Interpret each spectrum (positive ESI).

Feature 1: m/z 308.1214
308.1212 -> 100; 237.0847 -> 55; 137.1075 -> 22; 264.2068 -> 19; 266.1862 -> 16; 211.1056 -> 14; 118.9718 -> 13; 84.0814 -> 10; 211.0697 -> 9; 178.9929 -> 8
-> Low-mass fragments fit 137.1075 C8H13N2+, 84.0814 C5H10N+. Possible markers: 84.0814 (lysine or pipecolate immonium). No formula scored well. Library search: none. It comes off at 1.0 min.

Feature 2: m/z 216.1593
216.1596 -> 100 (C11H22NO3+ precursor); 128.0708 -> 32 (C6H10NO2+); 116.0710 -> 21 (C5H10NO2+); 117.0744 -> 19; 198.1488 -> 14 (C11H20NO2+); 199.0796 -> 13; 198.1126 -> 12; 160.0968 -> 11 (C7H14NO3+); 100.1125 -> 8 (C6H14N+); 110.0605 -> 8 (C6H8NO+)
-> Tentative composition C11H22NO3+. Confidence 0.74. It comes off at 0.7 min.

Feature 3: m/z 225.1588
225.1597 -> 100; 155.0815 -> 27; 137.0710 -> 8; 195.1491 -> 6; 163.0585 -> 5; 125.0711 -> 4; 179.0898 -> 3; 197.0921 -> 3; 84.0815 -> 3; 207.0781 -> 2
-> Precursor loses CH2O to 195.1491. Low-mass fragments fit 125.0711 C6H9N2O+, 84.0815 C5H10N+. Ranked ion formulas (unconfirmed): C12H21N2O2+ (score 0.09, explains 63%). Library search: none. It comes off at 1.0 min.

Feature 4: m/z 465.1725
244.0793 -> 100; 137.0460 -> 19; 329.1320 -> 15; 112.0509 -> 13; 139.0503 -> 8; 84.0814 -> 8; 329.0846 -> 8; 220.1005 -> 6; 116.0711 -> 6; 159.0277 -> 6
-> Low-mass fragments fit 139.0503 C6H7N2O2+, 137.0460 C5H5N4O+, 116.0711 C5H10NO2+, 84.0814 C5H10N+. No formula scored well. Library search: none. It comes off at 0.4 min.

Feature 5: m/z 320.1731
320.1717 -> 100 (C15H22N5O3+ precursor); 261.1235 -> 86 (C14H17N2O3+); 233.1286 -> 22 (C13H17N2O2+); 173.1286 -> 14 (C8H17N2O2+); 88.1127 -> 13 (C5H14N+); 303.1452 -> 13 (C15H19N4O3+); 98.0605 -> 7 (C5H8NO+); 86.0971 -> 6 (C5H12N+); 260.1399 -> 5 (C14H18N3O2+); 236.9667 -> 4
-> [M+H]+ of C15H21N5O3; a weak lead is N=C(N)NCCCC1NC(=O)C(Cc2ccc(O)cc2)NC1=O or something close to it. Confidence 0.68. It comes off at 0.7 min.
Possible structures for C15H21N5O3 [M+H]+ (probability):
N=C(N)NCCCC1NC(=O)C(Cc2ccc(O)cc2)NC1=O, p=0.68
other, p=0.32

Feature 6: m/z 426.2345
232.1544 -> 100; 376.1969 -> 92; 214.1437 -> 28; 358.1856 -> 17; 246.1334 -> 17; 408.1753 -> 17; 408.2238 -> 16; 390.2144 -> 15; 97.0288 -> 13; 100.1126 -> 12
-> Precursor loses H2O to 408.2238, 2 H2O to 390.2144. Ranked ion formulas (unconfirmed): C18H36NO10+ (score 0.74, explains 91%). Assuming C18H36NO10+: fragment formulas: 408.2238 C18H34NO9+, 390.2144 C18H32NO8+, 376.1969 C17H30NO8+, 358.1856 C17H28NO7+, 246.1334 C11H20NO5+, 232.1544 C11H22NO4+, 214.1437 C11H20NO3+, 100.1126 C6H14N+, 97.0288 C5H5O2+. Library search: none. It comes off at 0.9 min.

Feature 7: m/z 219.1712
86.0970 -> 100 (C5H12N+); 84.0814 -> 85 (C5H10N+); 147.0139 -> 69; 140.1071 -> 57 (C8H14NO+); 129.0035 -> 52; 157.1337 -> 50 (C8H17N2O+); 219.1703 -> 35 (C10H23N2O3+ precursor); 201.1598 -> 32 (C10H21N2O2+); 159.0139 -> 32; 130.1228 -> 23 (C7H16NO+)
-> Ion C10H23N2O3+, likely [M+H]+ of C10H22N2O3; structure open. This scan alone may not settle the call. Confidence 0.72. It comes off at 0.3 min.

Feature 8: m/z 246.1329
200.1281 -> 100 (C10H18NO3+); 246.1334 -> 42 (C11H20NO5+ precursor); 86.0970 -> 32 (C5H12N+); 228.1240 -> 24 (C11H18NO4+); 182.1165 -> 18; 183.1129 -> 15; 129.1024 -> 14; 218.1387 -> 14 (C10H20NO4+); 84.0814 -> 14 (C5H10N+); 131.0579 -> 13
-> Ion C11H20NO5+, likely [M+H]+ of C11H19NO5; structure open. Likely class: Carboxylic acids and derivatives. Confidence 0.81. It comes off at 0.4 min.

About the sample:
Sample origin: Mus musculus
Acquired on: Q Exactive
Preparation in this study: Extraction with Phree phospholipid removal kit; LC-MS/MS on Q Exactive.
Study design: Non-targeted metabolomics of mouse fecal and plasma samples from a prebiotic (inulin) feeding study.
Sample metadata: material: feces; extract: Phree phospholipid removal kit; treatment: inulin prebiotic
Title: Plasma and Fecal Samples
Repository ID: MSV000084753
